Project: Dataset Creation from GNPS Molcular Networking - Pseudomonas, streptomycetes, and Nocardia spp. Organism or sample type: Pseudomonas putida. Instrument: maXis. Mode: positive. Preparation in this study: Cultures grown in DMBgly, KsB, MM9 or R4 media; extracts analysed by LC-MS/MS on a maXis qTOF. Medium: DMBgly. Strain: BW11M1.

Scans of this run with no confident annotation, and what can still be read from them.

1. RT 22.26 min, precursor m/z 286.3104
286.311,100% <C18H40NO+ precursor>
58.065,26% <C3H8N+>
268.301,26% <C18H38N+>
71.086,10% <C5H11+>
62.060,9% <C2H8NO+>
69.070,7% <C5H9+>
86.096,7% <C5H12N+>
257.107,6%
261.099,6%
120.044,5%
Best ion formula, uncertain: C18H40NO+. Confidence 0.83.

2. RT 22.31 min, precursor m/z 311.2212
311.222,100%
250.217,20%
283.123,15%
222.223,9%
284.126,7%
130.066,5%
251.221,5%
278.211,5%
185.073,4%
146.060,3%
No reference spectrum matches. No formula scored well. Small ions: 130.066 C9H8N+.

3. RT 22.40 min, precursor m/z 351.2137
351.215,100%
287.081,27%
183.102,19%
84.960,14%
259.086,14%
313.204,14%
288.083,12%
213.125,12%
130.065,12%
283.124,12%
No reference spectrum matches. No formula scored well. Small ions: 130.065 C9H8N+.

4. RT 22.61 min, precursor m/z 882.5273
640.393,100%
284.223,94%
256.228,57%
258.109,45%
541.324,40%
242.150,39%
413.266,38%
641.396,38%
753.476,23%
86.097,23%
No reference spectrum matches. No formula scored well. Small ions: 86.097 C5H12N+.

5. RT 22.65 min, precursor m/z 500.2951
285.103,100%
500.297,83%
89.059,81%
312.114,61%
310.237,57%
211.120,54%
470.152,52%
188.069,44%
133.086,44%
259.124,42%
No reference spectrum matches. No formula scored well. Small ions: 133.086 C6H13O3+, 89.059 C4H9O2+.

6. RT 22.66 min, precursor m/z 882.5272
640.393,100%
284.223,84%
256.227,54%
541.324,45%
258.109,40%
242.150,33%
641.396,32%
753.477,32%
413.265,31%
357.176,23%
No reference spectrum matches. No formula scored well.

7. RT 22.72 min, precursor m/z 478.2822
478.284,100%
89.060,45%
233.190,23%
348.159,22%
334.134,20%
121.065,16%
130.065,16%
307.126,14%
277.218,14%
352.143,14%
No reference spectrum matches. No formula scored well. Small ions: 130.065 C9H8N+, 121.065 C8H9O+, 89.060 C4H9O2+.

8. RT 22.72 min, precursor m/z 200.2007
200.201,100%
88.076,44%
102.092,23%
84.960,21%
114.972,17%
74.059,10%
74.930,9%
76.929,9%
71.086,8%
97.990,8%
Likely formula C12H25NO ([M+H]+, ion C12H26NO+).

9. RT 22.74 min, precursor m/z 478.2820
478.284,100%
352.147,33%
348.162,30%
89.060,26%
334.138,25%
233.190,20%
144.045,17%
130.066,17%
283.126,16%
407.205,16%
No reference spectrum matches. No formula scored well. Small ions: 89.060 C4H9O2+.

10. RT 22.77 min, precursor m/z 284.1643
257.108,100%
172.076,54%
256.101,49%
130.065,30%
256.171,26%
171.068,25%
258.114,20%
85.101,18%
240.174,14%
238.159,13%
Best ion formula, uncertain: C18H22NO2+.

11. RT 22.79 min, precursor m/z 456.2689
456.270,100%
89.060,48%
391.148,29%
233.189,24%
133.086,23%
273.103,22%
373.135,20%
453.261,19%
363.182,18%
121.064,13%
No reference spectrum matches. No formula scored well. Small ions: 133.086 C6H13O3+, 89.060 C4H9O2+.

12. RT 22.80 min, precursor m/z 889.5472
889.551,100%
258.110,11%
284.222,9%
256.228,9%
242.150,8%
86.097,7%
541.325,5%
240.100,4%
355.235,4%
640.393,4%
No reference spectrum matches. No formula scored well. Small ions: 86.097 C5H12N+.

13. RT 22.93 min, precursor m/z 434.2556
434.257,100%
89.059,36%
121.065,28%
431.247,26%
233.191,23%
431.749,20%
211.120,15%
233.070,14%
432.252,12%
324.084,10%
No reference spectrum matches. No formula scored well. Small ions: 121.065 C8H9O+, 89.059 C4H9O2+.

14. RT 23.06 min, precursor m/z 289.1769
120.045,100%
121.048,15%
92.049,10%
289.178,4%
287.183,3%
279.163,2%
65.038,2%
Ion formula C16H26NaO3+; adduct and structure open. Another ion of the same compound would help confirm this. Much of the strong signal is not assigned to this ion.

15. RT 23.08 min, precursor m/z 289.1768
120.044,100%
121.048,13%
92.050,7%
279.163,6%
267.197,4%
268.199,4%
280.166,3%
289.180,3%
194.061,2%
Ion formula C16H26NaO3+; adduct and structure open. Another ion of the same compound would help confirm this. Much of the strong signal is not assigned to this ion.
